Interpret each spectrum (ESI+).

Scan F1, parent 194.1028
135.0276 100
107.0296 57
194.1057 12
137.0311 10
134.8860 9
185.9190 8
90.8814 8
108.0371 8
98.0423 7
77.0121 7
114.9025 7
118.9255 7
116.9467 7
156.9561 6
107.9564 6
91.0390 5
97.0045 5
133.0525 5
Tentative composition C8H12N5O+. A better scan would help confirm this. Much of the strong signal is not assigned to this ion. Retention 1.5 min.

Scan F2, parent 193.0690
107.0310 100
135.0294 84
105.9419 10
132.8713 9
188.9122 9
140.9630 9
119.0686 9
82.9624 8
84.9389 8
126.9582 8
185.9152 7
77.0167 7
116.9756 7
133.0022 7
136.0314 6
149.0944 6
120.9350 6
Tentative composition C6H10N4NaO2+. A better scan would help confirm this. Much of the strong signal is not assigned to this ion. Retention 2.7 min.

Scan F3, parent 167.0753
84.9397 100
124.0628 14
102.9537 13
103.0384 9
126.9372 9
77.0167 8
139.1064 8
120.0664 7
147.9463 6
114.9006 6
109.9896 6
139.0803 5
No confident match or formula. Retention 3.7 min.

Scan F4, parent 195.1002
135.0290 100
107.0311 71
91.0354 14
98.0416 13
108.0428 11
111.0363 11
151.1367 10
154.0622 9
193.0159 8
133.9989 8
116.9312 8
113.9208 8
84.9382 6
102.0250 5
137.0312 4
Tentative composition C11H15O3+. A better scan would help confirm this. Much of the strong signal is not assigned to this ion. Retention 4.5 min.

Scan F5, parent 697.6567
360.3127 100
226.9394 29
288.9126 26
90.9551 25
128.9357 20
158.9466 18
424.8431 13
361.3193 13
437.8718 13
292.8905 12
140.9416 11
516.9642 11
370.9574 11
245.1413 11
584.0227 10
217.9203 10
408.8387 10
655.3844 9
Likely inorganic or metal-containing ion. Retention 6.1 min.

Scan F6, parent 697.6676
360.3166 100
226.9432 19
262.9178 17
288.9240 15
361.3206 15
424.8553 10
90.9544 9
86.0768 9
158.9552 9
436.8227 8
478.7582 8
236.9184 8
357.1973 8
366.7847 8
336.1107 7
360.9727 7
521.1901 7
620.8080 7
Likely inorganic or metal-containing ion. Retention 6.1 min.

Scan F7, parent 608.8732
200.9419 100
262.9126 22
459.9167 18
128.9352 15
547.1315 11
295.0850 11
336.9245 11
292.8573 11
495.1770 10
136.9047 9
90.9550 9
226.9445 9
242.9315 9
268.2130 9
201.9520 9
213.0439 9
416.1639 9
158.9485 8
Likely inorganic or metal-containing ion. Retention 6.3 min.

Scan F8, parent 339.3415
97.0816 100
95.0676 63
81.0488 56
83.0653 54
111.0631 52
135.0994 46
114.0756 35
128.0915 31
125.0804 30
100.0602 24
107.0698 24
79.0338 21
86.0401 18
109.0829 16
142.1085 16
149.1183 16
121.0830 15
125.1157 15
Small ions: 107.0698 C4H11O3+. Retention 6.3 min.

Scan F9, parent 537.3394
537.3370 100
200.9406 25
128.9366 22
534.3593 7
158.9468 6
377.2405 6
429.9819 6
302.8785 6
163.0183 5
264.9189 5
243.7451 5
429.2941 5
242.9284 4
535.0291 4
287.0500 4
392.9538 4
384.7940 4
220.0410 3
Tentative composition C28H50NaO8+. A better scan would help confirm this. Retention 6.4 min.

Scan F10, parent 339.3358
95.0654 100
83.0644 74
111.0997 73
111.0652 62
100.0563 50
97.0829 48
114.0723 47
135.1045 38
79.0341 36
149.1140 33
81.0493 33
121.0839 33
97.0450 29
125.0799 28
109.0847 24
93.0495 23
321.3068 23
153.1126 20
Unassigned. Retention 6.4 min.

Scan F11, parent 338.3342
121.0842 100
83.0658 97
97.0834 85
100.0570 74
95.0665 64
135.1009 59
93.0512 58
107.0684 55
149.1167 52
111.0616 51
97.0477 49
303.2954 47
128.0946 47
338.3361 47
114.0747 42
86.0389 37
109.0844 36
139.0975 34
Small ions: 135.1009 C6H15O3+. Retention 6.4 min.

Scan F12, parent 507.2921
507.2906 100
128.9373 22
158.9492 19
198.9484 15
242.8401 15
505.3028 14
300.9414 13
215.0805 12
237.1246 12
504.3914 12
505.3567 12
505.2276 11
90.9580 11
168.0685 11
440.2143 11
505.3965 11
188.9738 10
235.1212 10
Tentative composition C26H44NaO8+. A better scan would help confirm this. Much of the strong signal is not assigned to this ion. Retention 6.4 min.

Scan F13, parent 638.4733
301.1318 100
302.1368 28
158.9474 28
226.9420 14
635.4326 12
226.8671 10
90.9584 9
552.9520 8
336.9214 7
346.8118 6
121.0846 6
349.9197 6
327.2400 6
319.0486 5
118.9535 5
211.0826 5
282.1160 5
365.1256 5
Tentative composition C33H69NO8P+. A better scan would help confirm this. Retention 6.5 min.

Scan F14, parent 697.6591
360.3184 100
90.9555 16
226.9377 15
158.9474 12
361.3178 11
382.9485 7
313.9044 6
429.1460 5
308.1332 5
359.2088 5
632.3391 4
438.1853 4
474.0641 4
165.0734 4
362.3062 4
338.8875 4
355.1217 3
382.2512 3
Ion formula C44H86N2NaO2+; adduct and structure open. A better scan would help confirm this. Much of the strong signal is not assigned to this ion. Retention 6.5 min.

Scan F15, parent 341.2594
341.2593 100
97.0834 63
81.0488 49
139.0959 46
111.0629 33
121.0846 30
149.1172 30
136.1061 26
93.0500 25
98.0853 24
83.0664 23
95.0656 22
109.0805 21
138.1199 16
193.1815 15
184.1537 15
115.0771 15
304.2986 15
No confident match or formula. Retention 6.6 min.

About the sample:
Acquired on: maXis
Study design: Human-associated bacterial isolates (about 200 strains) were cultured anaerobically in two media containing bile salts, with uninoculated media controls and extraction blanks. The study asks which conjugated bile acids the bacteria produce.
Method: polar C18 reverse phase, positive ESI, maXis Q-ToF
Run type: blank
Data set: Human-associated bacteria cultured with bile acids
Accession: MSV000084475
